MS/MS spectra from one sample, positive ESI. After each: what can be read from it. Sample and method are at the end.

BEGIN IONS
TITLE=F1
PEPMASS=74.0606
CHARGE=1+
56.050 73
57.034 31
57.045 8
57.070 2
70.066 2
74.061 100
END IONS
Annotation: Ion formula probably C3H8NO+. It comes off at 36.4 min.
Ranked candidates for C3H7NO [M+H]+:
  2-aminoprop-2-en-1-ol, C=C(N)CO 0.15
  N-Methylacetamide, CNC(C)=O 0.11
  Propanamide, CCC(N)=O 0.09
  3-aminoprop-2-en-1-ol, NC=CCO 0.08
  Aminoacetone, CC(=O)CN 0.07
  something else 0.50
Peak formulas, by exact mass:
  56.050 = C3H6N+ (H2O lost)
  57.034 = C3H5O+ (NH3 lost)
  74.061 = precursor

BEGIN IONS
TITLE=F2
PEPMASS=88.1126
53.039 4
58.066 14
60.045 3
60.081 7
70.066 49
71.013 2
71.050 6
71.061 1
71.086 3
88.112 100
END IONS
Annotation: Likely formula C5H13N ([M+H]+, ion C5H14N+). It comes off at 36.5 min.

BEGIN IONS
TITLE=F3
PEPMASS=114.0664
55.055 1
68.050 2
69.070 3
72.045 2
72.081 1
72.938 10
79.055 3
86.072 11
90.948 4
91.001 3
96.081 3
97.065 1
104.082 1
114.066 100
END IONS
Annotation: [M+H]+ of C4H7N3O; a weak lead is Creatinine, CN1CC(=O)NC1=N or something close to it. It comes off at 36.5 min.

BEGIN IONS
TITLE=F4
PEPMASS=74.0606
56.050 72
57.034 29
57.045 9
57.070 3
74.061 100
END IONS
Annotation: Ion formula probably C3H8NO+. It comes off at 36.6 min.
Ranked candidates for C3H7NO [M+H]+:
  2-aminoprop-2-en-1-ol, C=C(N)CO 0.15
  N-Methylacetamide, CNC(C)=O 0.11
  Propanamide, CCC(N)=O 0.09
  3-aminoprop-2-en-1-ol, NC=CCO 0.08
  Aminoacetone, CC(=O)CN 0.07
  something else 0.50
Peak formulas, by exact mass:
  56.050 = C3H6N+ (H2O lost)
  57.034 = C3H5O+ (NH3 lost)
  74.061 = precursor

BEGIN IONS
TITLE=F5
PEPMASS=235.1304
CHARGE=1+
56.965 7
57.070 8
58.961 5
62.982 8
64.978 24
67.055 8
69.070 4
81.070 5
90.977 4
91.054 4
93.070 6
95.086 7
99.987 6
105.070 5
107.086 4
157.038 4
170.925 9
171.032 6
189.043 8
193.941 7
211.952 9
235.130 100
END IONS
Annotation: Low-mass fragments fit 107.086 C8H11+, 95.086 C7H11+, 93.070 C7H9+, 81.070 C6H9+, 69.070 C5H9+, 67.055 C5H7+. It comes off at 36.6 min.

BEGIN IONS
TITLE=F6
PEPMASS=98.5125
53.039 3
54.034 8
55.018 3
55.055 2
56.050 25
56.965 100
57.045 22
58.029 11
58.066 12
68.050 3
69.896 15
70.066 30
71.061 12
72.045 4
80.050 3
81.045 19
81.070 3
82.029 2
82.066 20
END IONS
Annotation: Not annotated. It comes off at 36.6 min.

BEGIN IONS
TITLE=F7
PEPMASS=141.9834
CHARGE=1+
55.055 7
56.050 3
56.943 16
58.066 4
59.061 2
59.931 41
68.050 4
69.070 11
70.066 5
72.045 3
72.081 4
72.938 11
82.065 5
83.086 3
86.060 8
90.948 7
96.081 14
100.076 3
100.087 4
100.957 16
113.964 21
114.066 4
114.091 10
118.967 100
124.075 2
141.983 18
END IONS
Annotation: Reads as inorganic or metal-containing ion. It comes off at 36.7 min.

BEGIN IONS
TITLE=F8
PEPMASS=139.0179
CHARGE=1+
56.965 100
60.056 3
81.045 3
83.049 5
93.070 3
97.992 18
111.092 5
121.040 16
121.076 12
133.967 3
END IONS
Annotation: Reads as calcium adduct ion (CaC4H7N2O+). A better scan would help confirm this. It comes off at 36.7 min.

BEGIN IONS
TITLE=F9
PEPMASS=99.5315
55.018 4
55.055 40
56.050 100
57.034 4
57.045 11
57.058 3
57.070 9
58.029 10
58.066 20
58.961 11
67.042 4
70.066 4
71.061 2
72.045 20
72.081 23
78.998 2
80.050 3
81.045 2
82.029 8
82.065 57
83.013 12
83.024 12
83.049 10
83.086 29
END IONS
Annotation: No annotation. It comes off at 36.7 min.

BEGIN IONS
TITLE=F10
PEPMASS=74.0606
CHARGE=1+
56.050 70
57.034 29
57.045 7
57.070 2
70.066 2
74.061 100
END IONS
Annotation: Ion formula probably C3H8NO+. It comes off at 36.9 min.
Ranked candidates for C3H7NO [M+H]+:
  2-aminoprop-2-en-1-ol, C=C(N)CO 0.15
  N-Methylacetamide, CNC(C)=O 0.11
  Propanamide, CCC(N)=O 0.09
  3-aminoprop-2-en-1-ol, NC=CCO 0.08
  Aminoacetone, CC(=O)CN 0.07
  something else 0.50
Peak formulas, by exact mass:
  56.050 = C3H6N+ (H2O lost)
  57.034 = C3H5O+ (NH3 lost)
  74.061 = precursor

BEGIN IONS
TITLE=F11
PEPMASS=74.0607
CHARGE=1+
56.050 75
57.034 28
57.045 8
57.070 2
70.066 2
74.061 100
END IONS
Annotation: Ion formula probably C3H8NO+. It comes off at 37.1 min.
Ranked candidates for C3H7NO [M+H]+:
  2-aminoprop-2-en-1-ol, C=C(N)CO 0.15
  N-Methylacetamide, CNC(C)=O 0.11
  Propanamide, CCC(N)=O 0.09
  3-aminoprop-2-en-1-ol, NC=CCO 0.08
  Aminoacetone, CC(=O)CN 0.07
  something else 0.50
Peak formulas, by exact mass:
  56.050 = C3H6N+ (H2O lost)
  57.034 = C3H5O+ (NH3 lost)
  74.061 = precursor

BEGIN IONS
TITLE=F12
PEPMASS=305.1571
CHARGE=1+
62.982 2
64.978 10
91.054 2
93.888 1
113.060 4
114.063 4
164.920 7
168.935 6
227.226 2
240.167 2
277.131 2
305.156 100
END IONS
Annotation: Low-mass fragments fit 113.060 C6H9O2+, 91.054 C7H7+. It comes off at 37.2 min.

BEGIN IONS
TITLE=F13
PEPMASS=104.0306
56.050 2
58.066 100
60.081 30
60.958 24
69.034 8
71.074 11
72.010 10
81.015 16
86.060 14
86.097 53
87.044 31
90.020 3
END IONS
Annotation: Not annotated. It comes off at 37.2 min.

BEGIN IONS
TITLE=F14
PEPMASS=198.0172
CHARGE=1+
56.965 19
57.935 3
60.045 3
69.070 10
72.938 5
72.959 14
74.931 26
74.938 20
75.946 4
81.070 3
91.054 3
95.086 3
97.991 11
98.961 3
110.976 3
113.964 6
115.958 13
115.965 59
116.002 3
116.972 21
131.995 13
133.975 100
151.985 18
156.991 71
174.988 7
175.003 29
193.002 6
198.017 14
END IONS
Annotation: Reads as inorganic or metal-containing ion. It comes off at 37.2 min.

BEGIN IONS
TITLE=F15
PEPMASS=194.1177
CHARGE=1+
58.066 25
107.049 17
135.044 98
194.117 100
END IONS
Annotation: [M]+ of C11H16NO2; best candidate, uncertain: (4-carboxyphenyl)methyl-trimethylazanium, C[N+](C)(C)Cc1ccc(C(=O)O)cc1. It comes off at 37.3 min.
Ranked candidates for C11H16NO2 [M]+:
  (4-carboxyphenyl)methyl-trimethylazanium, C[N+](C)(C)Cc1ccc(C(=O)O)cc1 0.58
  (3-carboxyphenyl)methyl-trimethylazanium, C[N+](C)(C)Cc1cccc(C(=O)O)c1 0.06
  something else 0.36
Peak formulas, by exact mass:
  58.066 = C3H8N+ (C8H8O2 lost)
  107.049 = C7H7O+ (C4H9NO lost)
  135.044 = C8H7O2+ (C3H9N lost)
  194.117 = precursor

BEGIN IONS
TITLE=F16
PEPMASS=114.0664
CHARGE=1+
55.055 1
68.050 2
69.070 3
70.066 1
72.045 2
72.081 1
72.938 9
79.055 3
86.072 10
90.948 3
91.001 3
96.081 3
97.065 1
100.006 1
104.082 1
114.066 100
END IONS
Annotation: [M+H]+ of C4H7N3O; a weak lead is Creatinine, CN1CC(=O)NC1=N or something close to it. It comes off at 37.3 min.

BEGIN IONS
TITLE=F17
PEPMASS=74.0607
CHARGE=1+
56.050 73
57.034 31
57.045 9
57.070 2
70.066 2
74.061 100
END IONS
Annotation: Ion formula probably C3H8NO+. It comes off at 37.3 min.
Ranked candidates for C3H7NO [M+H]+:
  2-aminoprop-2-en-1-ol, C=C(N)CO 0.15
  N-Methylacetamide, CNC(C)=O 0.11
  Propanamide, CCC(N)=O 0.09
  3-aminoprop-2-en-1-ol, NC=CCO 0.08
  Aminoacetone, CC(=O)CN 0.07
  something else 0.50
Peak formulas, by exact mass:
  56.050 = C3H6N+ (H2O lost)
  57.034 = C3H5O+ (NH3 lost)
  74.061 = precursor

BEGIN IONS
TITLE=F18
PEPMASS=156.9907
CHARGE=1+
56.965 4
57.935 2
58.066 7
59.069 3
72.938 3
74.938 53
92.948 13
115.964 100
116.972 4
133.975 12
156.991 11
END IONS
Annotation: Reads as inorganic or metal-containing ion. It comes off at 37.4 min.

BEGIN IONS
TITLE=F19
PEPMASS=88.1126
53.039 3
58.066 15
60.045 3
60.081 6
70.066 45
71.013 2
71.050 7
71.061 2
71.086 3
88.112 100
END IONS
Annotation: Likely formula C5H13N ([M+H]+, ion C5H14N+). It comes off at 37.4 min.

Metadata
Acquired on: Q Exactive Plus
Sample metadata: run type: blank
Study: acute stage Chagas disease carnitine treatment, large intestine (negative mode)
